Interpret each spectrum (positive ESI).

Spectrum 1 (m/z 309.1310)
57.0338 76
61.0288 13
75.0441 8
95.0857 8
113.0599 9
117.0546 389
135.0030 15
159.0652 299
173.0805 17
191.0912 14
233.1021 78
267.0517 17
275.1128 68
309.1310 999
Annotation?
Tentatively C=C(C)C(=O)OCCOCCOCCOC(=O)C(=C)C (C14H22O6, [M+Na]+). This ion alone may not settle the call. Estimated probability 0.53. Elutes at 202 s.
Peak formulas, by exact mass: 57.0338 = C3H5O+ | 117.0546 = C5H9O3+ | 159.0652 = C7H11O4+ | 173.0805 = C8H13O4+ | 233.1021 = C10H17O6+ | 309.1310 = C14H22NaO6+ (precursor)

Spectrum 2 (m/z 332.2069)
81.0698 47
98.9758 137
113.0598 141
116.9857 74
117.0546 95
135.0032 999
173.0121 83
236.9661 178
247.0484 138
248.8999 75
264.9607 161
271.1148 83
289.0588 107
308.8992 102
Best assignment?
By mass alone: 117.0546 C5H9O3+, 113.0598 C6H9O2+. No formula scored well. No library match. Elutes at 203 s.

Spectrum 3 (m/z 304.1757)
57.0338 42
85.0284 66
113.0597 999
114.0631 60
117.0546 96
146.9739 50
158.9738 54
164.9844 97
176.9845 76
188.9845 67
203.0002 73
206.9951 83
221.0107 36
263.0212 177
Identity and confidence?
Best ion formula, uncertain: C14H26NO6+. Class: Carboxylic acids and derivatives. Estimated probability 0.59. Elutes at 204 s.
Peak formulas, by exact mass: 57.0338 = C3H5O+ | 85.0284 = C4H5O2+ | 113.0597 = C6H9O2+ | 117.0546 = C5H9O3+

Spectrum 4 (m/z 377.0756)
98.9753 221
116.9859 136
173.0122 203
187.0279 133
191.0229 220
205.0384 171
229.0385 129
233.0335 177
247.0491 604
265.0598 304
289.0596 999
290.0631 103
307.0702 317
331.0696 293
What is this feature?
Likely metal adduct ion. Estimated probability 0.60. Elutes at 205 s.

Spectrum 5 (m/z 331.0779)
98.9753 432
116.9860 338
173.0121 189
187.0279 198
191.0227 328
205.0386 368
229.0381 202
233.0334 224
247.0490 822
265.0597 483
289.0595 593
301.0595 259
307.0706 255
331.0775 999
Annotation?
No formula scored well. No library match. Elutes at 205 s.

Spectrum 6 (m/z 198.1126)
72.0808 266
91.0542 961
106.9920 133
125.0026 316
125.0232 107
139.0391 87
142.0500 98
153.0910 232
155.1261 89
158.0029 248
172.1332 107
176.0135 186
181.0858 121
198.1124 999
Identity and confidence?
Best ion formula, uncertain: C10H16NO3+. Estimated probability 0.76. Elutes at 206 s.
Peak formulas, by exact mass: 72.0808 = C4H10N+ | 91.0542 = C7H7+ | 125.0232 = C6H5O3+ | 139.0391 = C7H7O3+ | 142.0500 = C6H8NO3+ | 153.0910 = C9H13O2+ | 181.0858 = C10H13O3+ | 198.1124 = C10H16NO3+ (precursor)

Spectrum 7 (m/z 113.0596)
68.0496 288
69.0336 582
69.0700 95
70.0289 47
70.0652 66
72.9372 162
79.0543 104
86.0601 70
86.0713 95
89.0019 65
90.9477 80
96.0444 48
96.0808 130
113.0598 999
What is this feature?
Neutral losses: CO2 to 69.0700. By mass alone: 79.0543 C6H7+, 70.0289 C3H4NO+, 69.0700 C5H9+, 69.0336 C4H5O+, 68.0496 C4H6N+. No formula scored well. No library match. Elutes at 206 s.

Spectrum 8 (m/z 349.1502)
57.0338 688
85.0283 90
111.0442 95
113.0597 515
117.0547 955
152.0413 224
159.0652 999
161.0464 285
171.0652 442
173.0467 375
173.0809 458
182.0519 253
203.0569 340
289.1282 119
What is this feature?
Best ion formula, uncertain: C15H25O9+. A better scan would help confirm this. Estimated probability 0.78. Elutes at 206 s.
Peak formulas, by exact mass: 57.0338 = C3H5O+ | 85.0283 = C4H5O2+ | 111.0442 = C6H7O2+ | 113.0597 = C6H9O2+ | 117.0547 = C5H9O3+ | 159.0652 = C7H11O4+ | 171.0652 = C8H11O4+ | 173.0809 = C8H13O4+ | 289.1282 = C13H21O7+
Structure candidates, most likely first: CC(=O)OCC(O)COCC(COCC(O)COC(C)=O)OC(C)=O as [M+H-H2O]+ 0.12 | O=C(O)CCCC1OC(CCCC(=O)O)OC(CCCC(=O)O)O1 as [M+H]+ 0.04 | none of these 0.84

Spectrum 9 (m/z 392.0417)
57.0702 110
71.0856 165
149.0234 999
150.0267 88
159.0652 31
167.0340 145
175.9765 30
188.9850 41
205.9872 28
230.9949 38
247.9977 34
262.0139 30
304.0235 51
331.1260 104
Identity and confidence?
By mass alone: 71.0856 C5H11+, 57.0702 C4H9+. No formula scored well. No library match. Elutes at 206 s.

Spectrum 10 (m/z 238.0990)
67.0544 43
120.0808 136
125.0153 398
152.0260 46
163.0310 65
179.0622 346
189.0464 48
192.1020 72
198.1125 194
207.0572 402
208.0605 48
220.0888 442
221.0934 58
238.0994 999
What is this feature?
Likely Ketamine, CNC1(c2ccccc2Cl)CCCCC1=O (C13H16ClNO, [M+H]+). Class: Benzene and substituted derivatives. Estimated probability 0.81. Elutes at 207 s.
Peak formulas, by exact mass: 67.0544 = C5H7+ | 120.0808 = C8H10N+ | 125.0153 = C7H6Cl+ chlorobenzyl | 152.0260 = C8H7ClN+ | 163.0310 = C10H8Cl+ | 179.0622 = C11H12Cl+ | 189.0464 = C12H10Cl+ | 207.0572 = C12H12ClO+ | 220.0888 = C13H15ClN+ | 238.0994 = C13H17ClNO+ (precursor)
Structure candidates for C13H16ClNO [M+H]+, most likely first: Ketamine, CNC1(c2ccccc2Cl)CCCCC1=O 0.81 | 1-(2-Chloro-N-methylbenzimidoyl)cyclopentanol, CN=C(c1ccccc1Cl)C1(O)CCCC1 0.05 | 1-(2-chlorophenyl)-2-methyliminocyclohexan-1-ol, CN=C1CCCCC1(O)c1ccccc1Cl 0.04 | none of these 0.10

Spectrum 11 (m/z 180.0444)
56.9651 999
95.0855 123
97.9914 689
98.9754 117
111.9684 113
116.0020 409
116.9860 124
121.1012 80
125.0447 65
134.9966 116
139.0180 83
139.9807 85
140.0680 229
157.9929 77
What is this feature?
Reads as calcium adduct ion (CaC6H10N3O+). Estimated probability 0.52. Elutes at 207 s.

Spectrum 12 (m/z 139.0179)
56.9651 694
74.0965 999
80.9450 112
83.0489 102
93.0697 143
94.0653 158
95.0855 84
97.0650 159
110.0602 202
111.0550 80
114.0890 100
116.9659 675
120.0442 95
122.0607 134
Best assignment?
No formula scored well. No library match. Elutes at 208 s.

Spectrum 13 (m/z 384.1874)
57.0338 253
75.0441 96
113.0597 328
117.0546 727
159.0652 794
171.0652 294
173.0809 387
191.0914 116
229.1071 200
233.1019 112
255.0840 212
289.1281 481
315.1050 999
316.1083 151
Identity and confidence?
C15H30NO10+; most likely C15H26O10 as [M+NH4]+. No structure assigned. Class: Glycerolipids. Estimated probability 0.98. Elutes at 209 s.
Peak formulas, by exact mass: 57.0338 = C3H5O+ | 75.0441 = C3H7O2+ | 113.0597 = C6H9O2+ | 117.0546 = C5H9O3+ | 159.0652 = C7H11O4+ | 171.0652 = C8H11O4+ | 173.0809 = C8H13O4+ | 191.0914 = C8H15O5+ | 233.1019 = C10H17O6+ | 289.1281 = C13H21O7+
Structure candidates for C15H26O10 [M+NH4]+, most likely first: CC(=O)OCC(COCC(COCC(O)CO)OC(C)=O)OC(C)=O (in silico) 0.07 | CC(=O)OCC(O)COCC(COCC(O)COC(C)=O)OC(C)=O 0.05 | none of these 0.88

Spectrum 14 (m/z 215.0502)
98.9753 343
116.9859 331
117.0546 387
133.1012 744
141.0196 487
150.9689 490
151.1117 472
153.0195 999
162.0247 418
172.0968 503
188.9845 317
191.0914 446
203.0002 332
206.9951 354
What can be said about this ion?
No formula scored well. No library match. Elutes at 209 s.

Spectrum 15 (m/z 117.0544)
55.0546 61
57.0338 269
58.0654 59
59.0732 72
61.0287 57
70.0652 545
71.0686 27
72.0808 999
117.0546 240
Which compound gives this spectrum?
Neutral losses: C2H4O2 to 57.0338. By mass alone: 61.0287 C2H5O2+, 57.0338 C3H5O+, 55.0546 C4H7+. No formula scored well. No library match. Elutes at 209 s.

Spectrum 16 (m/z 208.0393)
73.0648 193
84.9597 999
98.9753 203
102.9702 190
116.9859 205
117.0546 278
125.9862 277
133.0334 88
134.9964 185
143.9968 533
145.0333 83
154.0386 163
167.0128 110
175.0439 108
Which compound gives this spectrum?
Reads as calcium adduct ion (CaC7H10N3O2+). Estimated probability 0.51. Elutes at 211 s.

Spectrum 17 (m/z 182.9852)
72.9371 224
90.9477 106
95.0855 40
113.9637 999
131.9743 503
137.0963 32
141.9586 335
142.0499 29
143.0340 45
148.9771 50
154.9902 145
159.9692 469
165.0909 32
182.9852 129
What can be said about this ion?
Likely inorganic or metal-containing ion. Estimated probability 0.80. Elutes at 211 s.

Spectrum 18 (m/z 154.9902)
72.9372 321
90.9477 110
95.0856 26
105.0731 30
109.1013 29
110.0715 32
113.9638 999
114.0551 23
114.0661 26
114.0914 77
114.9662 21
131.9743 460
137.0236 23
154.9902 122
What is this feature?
Likely inorganic or metal-containing ion. Estimated probability 0.80. Elutes at 212 s.

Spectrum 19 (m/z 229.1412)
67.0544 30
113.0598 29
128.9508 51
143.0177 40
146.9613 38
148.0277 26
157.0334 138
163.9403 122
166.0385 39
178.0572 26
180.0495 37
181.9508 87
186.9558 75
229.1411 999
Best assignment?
No formula scored well. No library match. Elutes at 213 s.

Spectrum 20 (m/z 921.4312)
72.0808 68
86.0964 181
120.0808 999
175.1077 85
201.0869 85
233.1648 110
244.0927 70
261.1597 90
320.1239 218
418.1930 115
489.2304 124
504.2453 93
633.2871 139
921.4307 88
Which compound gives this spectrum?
C40H61N10O15+; most likely C40H60N10O15 as [M+H]+. No structure assigned. Estimated probability 0.84. Elutes at 213 s.
Peak formulas, by exact mass: 72.0808 = C4H10N+ | 86.0964 = C5H12N+ | 120.0808 = C8H10N+ | 175.1077 = C7H15N2O3+ | 201.0869 = C8H13N2O4+ | 233.1648 = C14H21N2O+ | 244.0927 = C9H14N3O5+ | 261.1597 = C15H21N2O2+ | 921.4307 = C40H61N10O15+ (precursor)

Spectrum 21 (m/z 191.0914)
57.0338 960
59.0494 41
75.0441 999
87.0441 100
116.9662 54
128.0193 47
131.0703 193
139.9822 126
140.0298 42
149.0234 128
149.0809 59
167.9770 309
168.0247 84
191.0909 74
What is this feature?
C8H15O5+; most likely C8H14O5 as [M+H]+. No structure assigned. Estimated probability 0.78. Elutes at 214 s.
Peak formulas, by exact mass: 57.0338 = C3H5O+ | 59.0494 = C3H7O+ | 75.0441 = C3H7O2+ | 87.0441 = C4H7O2+ | 131.0703 = C6H11O3+ | 149.0809 = C6H13O4+ | 191.0909 = C8H15O5+ (precursor)

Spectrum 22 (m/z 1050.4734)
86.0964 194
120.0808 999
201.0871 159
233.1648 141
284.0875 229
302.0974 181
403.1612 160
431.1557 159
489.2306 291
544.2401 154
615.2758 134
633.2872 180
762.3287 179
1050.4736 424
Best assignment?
Best ion formula, uncertain: C45H68N11O18+. Estimated probability 0.55. Elutes at 214 s.
Peak formulas, by exact mass: 86.0964 = C5H12N+ | 120.0808 = C8H10N+ | 201.0871 = C8H13N2O4+ | 233.1648 = C14H21N2O+ | 284.0875 = C11H14N3O6+ | 1050.4736 = C45H68N11O18+ (precursor)

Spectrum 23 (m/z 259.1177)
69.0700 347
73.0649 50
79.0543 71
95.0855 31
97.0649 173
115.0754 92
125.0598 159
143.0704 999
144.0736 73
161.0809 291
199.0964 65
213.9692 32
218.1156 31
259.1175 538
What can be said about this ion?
C12H19O6+; most likely C12H18O6 as [M+H]+. No structure assigned. Estimated probability 0.82. Elutes at 215 s.
Peak formulas, by exact mass: 69.0700 = C5H9+ | 73.0649 = C4H9O+ | 79.0543 = C6H7+ | 97.0649 = C6H9O+ | 115.0754 = C6H11O2+ | 125.0598 = C7H9O2+ | 143.0704 = C7H11O3+ | 161.0809 = C7H13O4+ | 199.0964 = C10H15O4+ | 259.1175 = C12H19O6+ (precursor)

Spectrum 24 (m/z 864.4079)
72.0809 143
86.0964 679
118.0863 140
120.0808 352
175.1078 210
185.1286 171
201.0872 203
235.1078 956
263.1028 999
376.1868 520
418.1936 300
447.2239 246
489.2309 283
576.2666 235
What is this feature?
C38H58N9O14+; most likely C38H57N9O14 as [M+H]+. No structure assigned. Estimated probability 0.74. Elutes at 215 s.
Peak formulas, by exact mass: 72.0809 = C4H10N+ | 86.0964 = C5H12N+ | 118.0863 = C5H12NO2+ | 120.0808 = C8H10N+ | 175.1078 = C7H15N2O3+ | 185.1286 = C9H17N2O2+ | 201.0872 = C8H13N2O4+ | 235.1078 = C12H15N2O3+
Structure candidates for C38H57N9O14 [M+H]+, most likely first: CC(C)CC(NC(=O)C(Cc1ccccc1)NC(=O)C(N)CC(=O)O)C(=O)NC(C)C(=O)NC(CCC(=O)O)C(=O)NCC(=O)NCC(=O)NCC(=O)NC(C(=O)O)C(C)C (in silico) 0.17 | none of these 0.83

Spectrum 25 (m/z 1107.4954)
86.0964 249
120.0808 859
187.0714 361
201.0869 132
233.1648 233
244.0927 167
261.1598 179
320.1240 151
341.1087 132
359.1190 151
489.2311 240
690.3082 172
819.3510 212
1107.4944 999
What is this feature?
By mass alone: 120.0808 C8H10N+, 86.0964 C5H12N+. Often a marker: 120.0808 (phenylalanine immonium), 86.0964 (leucine or isoleucine immonium); isomers are possible. No formula scored well. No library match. Elutes at 215 s.

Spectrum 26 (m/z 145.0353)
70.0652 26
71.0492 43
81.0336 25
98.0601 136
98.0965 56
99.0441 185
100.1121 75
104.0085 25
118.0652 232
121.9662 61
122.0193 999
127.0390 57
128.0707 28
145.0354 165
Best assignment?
By mass alone: 99.0441 C5H7O2+. No formula scored well. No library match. Elutes at 217 s.

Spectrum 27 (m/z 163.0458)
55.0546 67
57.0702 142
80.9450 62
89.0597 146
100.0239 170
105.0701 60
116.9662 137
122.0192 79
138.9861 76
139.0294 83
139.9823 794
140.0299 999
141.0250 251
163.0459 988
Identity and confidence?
By mass alone: 89.0597 C4H9O2+. No formula scored well. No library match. Elutes at 221 s.

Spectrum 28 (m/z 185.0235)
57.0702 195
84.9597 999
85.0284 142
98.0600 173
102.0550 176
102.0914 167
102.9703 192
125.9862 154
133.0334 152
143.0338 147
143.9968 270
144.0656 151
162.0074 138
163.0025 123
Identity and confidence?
No formula scored well. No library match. Elutes at 224 s.

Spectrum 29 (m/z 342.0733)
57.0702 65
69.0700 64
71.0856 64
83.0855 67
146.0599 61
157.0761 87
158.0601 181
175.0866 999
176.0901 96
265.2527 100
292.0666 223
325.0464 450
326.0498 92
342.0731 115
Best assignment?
C17H16N3OS2+; most likely C17H15N3OS2 as [M+H]+. No structure assigned. Class: Benzothiazoles. Estimated probability 0.85. Elutes at 226 s.
Peak formulas, by exact mass: 57.0702 = C4H9+ | 69.0700 = C5H9+ | 146.0599 = C9H8NO+ | 157.0761 = C10H9N2+ | 158.0601 = C10H8NO+ | 175.0866 = C10H11N2O+ | 292.0666 = C17H12N2OS+• | 325.0464 = C17H13N2OS2+ | 342.0731 = C17H16N3OS2+ (precursor)

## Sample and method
Instrument: Q Exactive
Study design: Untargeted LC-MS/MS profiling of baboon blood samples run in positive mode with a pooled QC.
Preparation in this study: Polar C18 column, positive polarity, Q Exactive Plus, data-dependent MS2.
Sample: run type: pooled QC; method: Polar C18, positive polarity, Q Exactive Plus, ddMS2
Dataset: UTEP Baboon Blood Polar-C18 Positive-Polarity QExactivePlus ddMS2
